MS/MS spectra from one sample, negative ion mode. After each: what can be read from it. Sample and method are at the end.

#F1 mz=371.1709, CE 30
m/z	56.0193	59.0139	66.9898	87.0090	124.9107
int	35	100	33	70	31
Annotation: Ion formula probably C18H27O8-. The spectrum may be mixed. Eluted at 4.6 min.
Peaks: 59.0139 C2H3O2- | 87.0090 C3H3O3-

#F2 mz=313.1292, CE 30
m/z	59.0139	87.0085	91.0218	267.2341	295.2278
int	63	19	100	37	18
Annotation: Ion formula probably C15H21O7-. This scan alone may not settle the call. Much of the strong signal is not assigned to this ion. The spectrum may be mixed. Eluted at 4.6 min.

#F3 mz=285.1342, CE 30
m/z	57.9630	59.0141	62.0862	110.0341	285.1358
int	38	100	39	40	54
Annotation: Composition C14H21O6-; not identified further. This scan alone may not settle the call. The spectrum may be mixed. Eluted at 4.6 min.

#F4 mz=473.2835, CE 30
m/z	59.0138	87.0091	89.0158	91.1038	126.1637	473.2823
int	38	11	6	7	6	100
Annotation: No confident match or formula. The spectrum may be mixed. Eluted at 4.6 min.

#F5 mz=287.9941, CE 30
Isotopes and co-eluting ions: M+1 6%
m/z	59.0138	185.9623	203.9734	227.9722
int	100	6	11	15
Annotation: Precursor loses C2H4O2 to 227.9722. Formula candidates: C8H8N3O5P2-, score 0.55. Top candidate: [M-H]- of C8H9N3O5P2. If C8H8N3O5P2-: fragments: 203.9734 C4H4N3O3P2-, 59.0138 C2H3O2-. Eluted at 4.6 min.

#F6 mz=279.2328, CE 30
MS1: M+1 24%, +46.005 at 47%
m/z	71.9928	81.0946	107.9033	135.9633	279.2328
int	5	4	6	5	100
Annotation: Ion formula probably C18H31O2-. This scan alone may not settle the call. Eluted at 4.6 min.

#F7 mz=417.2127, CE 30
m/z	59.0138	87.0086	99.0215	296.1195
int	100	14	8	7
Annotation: Ion formula probably C20H33O9-. The spectrum may be mixed. Eluted at 4.6 min.
Peaks: 59.0138 C2H3O2- | 87.0086 C3H3O3-

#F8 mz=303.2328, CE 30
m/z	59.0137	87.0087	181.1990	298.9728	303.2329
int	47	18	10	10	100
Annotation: Composition C20H31O2-; not identified further. This scan alone may not settle the call. The spectrum may be mixed. Eluted at 4.6 min.
Peaks: 59.0137 C2H3O2- | 303.2329 precursor

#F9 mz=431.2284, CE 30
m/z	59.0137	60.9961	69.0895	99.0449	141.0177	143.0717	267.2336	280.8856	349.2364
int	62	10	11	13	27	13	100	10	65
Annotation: Ion formula probably C21H35O9-. This scan alone may not settle the call. The spectrum may be mixed. Eluted at 4.6 min.
Peaks: 59.0137 C2H3O2- | 99.0449 C5H7O2- | 143.0717 C7H11O3- | 267.2336 C17H31O2-

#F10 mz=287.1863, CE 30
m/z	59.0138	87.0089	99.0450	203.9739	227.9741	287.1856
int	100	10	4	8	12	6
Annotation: Composition C15H27O5-; not identified further. This scan alone may not settle the call. The spectrum may be mixed. Eluted at 4.6 min.
Peaks: 59.0138 C2H3O2- | 87.0089 C3H3O3- | 99.0450 C5H7O2- | 287.1856 precursor

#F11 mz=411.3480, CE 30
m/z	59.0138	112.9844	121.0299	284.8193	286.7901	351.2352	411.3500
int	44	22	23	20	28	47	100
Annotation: Composition C25H47O4-; not identified further. This scan alone may not settle the call. Eluted at 4.6 min.

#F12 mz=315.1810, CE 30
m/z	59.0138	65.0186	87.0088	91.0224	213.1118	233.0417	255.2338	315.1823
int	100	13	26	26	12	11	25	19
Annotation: Composition C16H27O6-; not identified further. This scan alone may not settle the call. The spectrum may be mixed. Eluted at 4.6 min.
Peaks: 59.0138 C2H3O2- | 87.0088 C3H3O3- | 315.1823 precursor

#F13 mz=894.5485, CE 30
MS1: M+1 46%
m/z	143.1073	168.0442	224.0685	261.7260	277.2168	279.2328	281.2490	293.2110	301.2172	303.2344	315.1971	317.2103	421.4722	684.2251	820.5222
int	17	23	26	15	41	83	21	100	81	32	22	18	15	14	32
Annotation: Composition C48H81NO12P-; not identified further. Likely class: Glycerophospholipids. This scan alone may not settle the call. Eluted at 4.6 min.
Peaks: 143.1073 C8H15O2- | 224.0685 C7H15NO5P- | 277.2168 C18H29O2- | 279.2328 C18H31O2- | 281.2490 C18H33O2- | 301.2172 C20H29O2- | 315.1971 C20H27O3-

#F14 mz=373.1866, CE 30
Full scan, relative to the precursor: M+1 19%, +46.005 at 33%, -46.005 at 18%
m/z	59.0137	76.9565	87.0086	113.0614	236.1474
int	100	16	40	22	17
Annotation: Composition C18H29O8-; not identified further. This scan alone may not settle the call. Eluted at 4.6 min.
Peaks: 59.0137 C2H3O2- | 87.0086 C3H3O3- | 113.0614 C6H9O2-

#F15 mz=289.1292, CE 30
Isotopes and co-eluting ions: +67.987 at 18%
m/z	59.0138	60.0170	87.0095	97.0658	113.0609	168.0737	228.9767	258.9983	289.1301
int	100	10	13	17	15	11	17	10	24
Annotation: Ion formula probably C13H21O7-. Eluted at 4.6 min.
Peaks: 59.0138 C2H3O2- | 87.0095 C3H3O3- | 97.0658 C6H9O- | 113.0609 C6H9O2- | 289.1301 precursor

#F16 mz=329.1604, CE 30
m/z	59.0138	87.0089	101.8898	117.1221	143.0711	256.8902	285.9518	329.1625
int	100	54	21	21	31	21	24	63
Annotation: Formula candidates: C16H25O7-, score 0.56. If C16H25O7-: fragments: 143.0711 C7H11O3-, 87.0089 C3H3O3-, 59.0138 C2H3O2-. The spectrum may be mixed. Eluted at 4.6 min.

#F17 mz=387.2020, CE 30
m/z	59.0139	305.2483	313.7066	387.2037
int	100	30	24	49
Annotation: Ion formula probably C19H31O8-. The spectrum may be mixed. Eluted at 4.6 min.
Peaks: 59.0139 C2H3O2- | 387.2037 precursor

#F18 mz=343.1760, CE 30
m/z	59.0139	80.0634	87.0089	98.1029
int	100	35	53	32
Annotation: Composition C17H27O7-; not identified further. This scan alone may not settle the call. The spectrum may be mixed. Eluted at 4.6 min.
Peaks: 59.0139 C2H3O2- | 87.0089 C3H3O3-

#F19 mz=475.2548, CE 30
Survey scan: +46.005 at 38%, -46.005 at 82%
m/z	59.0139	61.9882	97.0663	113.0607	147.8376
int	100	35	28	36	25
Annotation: Ion formula probably C23H39O10-. This scan alone may not settle the call. Eluted at 4.6 min.
Peaks: 59.0139 C2H3O2- | 97.0663 C6H9O- | 113.0607 C6H9O2-

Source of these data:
Organism: Caenorhabditis elegans
Mass spectrometer: Thermo Orbitrap ID-X Tribrid
Material: whole worms (day 1 adults)
Time: day 1 adult
Medium: NGM plates with OP50, 51 mM NaCl
Method: negative mode lipidomics, C18
Genotype: wild type
Run details: sample source: C.Elegans tissue
Dataset: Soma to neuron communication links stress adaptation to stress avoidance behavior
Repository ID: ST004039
